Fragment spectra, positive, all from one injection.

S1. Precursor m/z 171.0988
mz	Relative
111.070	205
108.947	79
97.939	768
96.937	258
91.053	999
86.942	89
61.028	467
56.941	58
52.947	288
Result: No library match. No confident formula. By mass alone: 61.028 C2H5O2+.

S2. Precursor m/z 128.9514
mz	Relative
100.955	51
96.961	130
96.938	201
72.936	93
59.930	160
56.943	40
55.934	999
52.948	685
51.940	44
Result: Likely inorganic or metal-containing ion. Estimated probability 0.80.

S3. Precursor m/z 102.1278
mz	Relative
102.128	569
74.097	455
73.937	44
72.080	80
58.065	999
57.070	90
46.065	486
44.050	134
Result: Likely Triethylamine, CCN(CC)CC (C6H15N, [M+H]+). Class: Organonitrogen compounds. Estimated probability 0.80.
Chance of each structure for C6H15N [M+H]+: Triethylamine, CCN(CC)CC 0.80; not listed 0.20
Peak formulas, by exact mass: m/z 102.128 C6H16N+ precursor; m/z 74.097 C4H12N+ (loss of C2H4); m/z 72.080 C4H10N+ (loss of C2H6); m/z 58.065 C3H8N+ (loss of C3H8); m/z 57.070 C4H9+ (loss of C2H7N); m/z 46.065 C2H8N+ (loss of C4H8); m/z 44.050 C2H6N+ (loss of C4H10)

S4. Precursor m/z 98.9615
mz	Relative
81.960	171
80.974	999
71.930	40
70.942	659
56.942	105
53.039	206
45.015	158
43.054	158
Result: Likely inorganic or metal-containing ion. Estimated probability 0.80.

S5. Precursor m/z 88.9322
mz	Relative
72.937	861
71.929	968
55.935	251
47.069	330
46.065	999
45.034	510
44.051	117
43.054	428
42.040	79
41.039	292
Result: Reads as iron adduct ion (FeHO2+). Estimated probability 0.97.

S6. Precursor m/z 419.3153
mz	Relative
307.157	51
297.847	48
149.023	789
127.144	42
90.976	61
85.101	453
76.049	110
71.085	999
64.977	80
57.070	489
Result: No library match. Candidate ion formulas, none certain: C26H43O4+ (54% of fragment height). The first would be C26H42O4 as [M+H]+. If C26H43O4+: main product ions: 149.023 C8H5O3+, 85.101 C6H13+, 71.085 C5H11+, 57.070 C4H9+.

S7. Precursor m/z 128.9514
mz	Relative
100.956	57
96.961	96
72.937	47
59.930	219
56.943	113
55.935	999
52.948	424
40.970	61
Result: Likely inorganic or metal-containing ion. Estimated probability 0.80.

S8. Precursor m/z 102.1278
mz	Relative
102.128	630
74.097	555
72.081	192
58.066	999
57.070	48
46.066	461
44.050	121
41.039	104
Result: Likely Triethylamine, CCN(CC)CC (C6H15N, [M+H]+). Estimated probability 0.80.
Chance of each structure for C6H15N [M+H]+: Triethylamine, CCN(CC)CC 0.80; not listed 0.20
Peak formulas, by exact mass: m/z 102.128 C6H16N+ precursor; m/z 74.097 C4H12N+ (loss of C2H4); m/z 72.081 C4H10N+ (loss of C2H6); m/z 58.066 C3H8N+ (loss of C3H8); m/z 57.070 C4H9+ (loss of C2H7N); m/z 46.066 C2H8N+ (loss of C4H8); m/z 44.050 C2H6N+ (loss of C4H10); m/z 41.039 C3H5+ (loss of C3H11N)

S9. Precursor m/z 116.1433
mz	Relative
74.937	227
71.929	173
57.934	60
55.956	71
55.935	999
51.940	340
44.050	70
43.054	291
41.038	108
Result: Ion formula C7H18N+; adduct and structure open. Much of the strong signal is not assigned to this ion.

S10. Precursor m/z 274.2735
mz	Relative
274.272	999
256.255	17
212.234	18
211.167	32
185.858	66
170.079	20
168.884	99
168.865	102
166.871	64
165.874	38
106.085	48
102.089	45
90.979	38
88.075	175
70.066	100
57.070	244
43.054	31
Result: Ion C16H36NO2+, likely [M+H]+ of C16H35NO2; structure open.

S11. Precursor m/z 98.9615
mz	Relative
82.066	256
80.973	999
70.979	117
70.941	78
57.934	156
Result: Likely inorganic or metal-containing ion. Estimated probability 0.80.

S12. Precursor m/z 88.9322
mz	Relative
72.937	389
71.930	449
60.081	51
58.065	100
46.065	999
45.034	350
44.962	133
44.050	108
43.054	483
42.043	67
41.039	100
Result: Reads as iron adduct ion (FeHO2+). Estimated probability 0.97.

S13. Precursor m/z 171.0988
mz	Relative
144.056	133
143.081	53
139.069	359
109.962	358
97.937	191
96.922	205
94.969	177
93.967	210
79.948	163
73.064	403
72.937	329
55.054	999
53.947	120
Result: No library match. No confident formula. By mass alone: 143.081 C6H11N2O2+.

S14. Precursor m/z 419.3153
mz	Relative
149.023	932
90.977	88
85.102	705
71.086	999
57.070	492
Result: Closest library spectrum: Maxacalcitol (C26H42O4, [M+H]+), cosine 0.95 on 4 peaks; too weak to name it. Candidate ion formulas, none certain: C26H43O4+ (66% of fragment height). The first would be C26H42O4 as [M+H]+. If C26H43O4+: fragments: 149.023 C8H5O3+, 85.102 C6H13+, 71.086 C5H11+, 57.070 C4H9+.

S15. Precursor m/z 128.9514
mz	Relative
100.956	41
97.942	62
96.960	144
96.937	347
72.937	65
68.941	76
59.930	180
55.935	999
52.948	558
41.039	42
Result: Likely inorganic or metal-containing ion. Estimated probability 0.80.

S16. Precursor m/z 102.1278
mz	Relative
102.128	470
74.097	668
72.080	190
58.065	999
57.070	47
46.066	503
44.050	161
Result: Likely Triethylamine, CCN(CC)CC (C6H15N, [M+H]+). Class: Organonitrogen compounds. Estimated probability 0.80.
Chance of each structure for C6H15N [M+H]+: Triethylamine, CCN(CC)CC 0.80; not listed 0.20
Peak formulas, by exact mass: m/z 102.128 C6H16N+ precursor; m/z 74.097 C4H12N+ (loss of C2H4); m/z 72.080 C4H10N+ (loss of C2H6); m/z 58.065 C3H8N+ (loss of C3H8); m/z 57.070 C4H9+ (loss of C2H7N); m/z 46.066 C2H8N+ (loss of C4H8); m/z 44.050 C2H6N+ (loss of C4H10)

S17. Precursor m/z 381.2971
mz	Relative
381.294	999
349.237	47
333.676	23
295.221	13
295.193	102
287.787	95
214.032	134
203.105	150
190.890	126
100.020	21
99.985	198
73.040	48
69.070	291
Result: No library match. No confident formula. By mass alone: 73.040 C2H5N2O+, 69.070 C5H9+.

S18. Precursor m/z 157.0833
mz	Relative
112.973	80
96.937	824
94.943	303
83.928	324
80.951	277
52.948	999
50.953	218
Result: Likely inorganic or metal-containing ion. Estimated probability 0.80.

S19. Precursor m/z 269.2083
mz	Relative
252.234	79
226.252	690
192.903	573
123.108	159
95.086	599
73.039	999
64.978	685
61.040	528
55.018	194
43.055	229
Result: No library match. No confident formula. By mass alone: 55.018 C3H3O+, 43.055 C3H7+.

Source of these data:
Organism or sample type: Homo sapiens
Acquired on: 6545 Q-TOF LC/MS
Study: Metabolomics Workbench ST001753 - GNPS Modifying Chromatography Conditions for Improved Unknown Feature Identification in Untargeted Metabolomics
